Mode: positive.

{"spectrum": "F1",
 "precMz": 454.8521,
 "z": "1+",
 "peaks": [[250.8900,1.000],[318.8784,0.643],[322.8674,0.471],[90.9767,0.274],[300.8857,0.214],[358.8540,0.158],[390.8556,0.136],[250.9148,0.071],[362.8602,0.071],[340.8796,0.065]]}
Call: Likely inorganic or metal-containing ion. Estimated probability 0.65. RT = 0.6 min

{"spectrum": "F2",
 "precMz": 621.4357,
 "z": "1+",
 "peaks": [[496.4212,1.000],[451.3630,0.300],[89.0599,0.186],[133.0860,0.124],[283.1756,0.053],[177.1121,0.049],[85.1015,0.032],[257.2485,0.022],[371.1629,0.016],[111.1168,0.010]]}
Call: Fragments with one fitting formula: 133.0860 C6H13O3+, 89.0599 C4H9O2+. Possible markers: 89.0599 (polyethylene glycol unit). RT = 9.9 min

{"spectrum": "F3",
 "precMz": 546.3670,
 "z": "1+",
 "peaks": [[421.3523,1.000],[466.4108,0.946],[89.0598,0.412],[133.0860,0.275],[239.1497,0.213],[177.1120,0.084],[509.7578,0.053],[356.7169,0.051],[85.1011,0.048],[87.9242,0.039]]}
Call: Precursor loses SO3 to 466.4108. Fragments with one fitting formula: 133.0860 C6H13O3+, 89.0598 C4H9O2+. Possible markers: 133.0860 (polyethylene glycol unit), 89.0598 (polyethylene glycol unit). RT = 11.5 min

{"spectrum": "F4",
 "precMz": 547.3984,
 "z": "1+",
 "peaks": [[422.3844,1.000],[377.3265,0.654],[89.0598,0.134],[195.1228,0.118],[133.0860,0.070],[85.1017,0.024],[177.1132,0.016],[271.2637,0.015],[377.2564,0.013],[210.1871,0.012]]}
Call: Fragments with one fitting formula: 133.0860 C6H13O3+, 89.0598 C4H9O2+. RT = 11.3 min

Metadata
MS platform: Q Exactive
Study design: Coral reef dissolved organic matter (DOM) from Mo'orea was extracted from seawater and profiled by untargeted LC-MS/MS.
Run type: blank
Method: Q Exactive LC-MS/MS, PPL extract
Project: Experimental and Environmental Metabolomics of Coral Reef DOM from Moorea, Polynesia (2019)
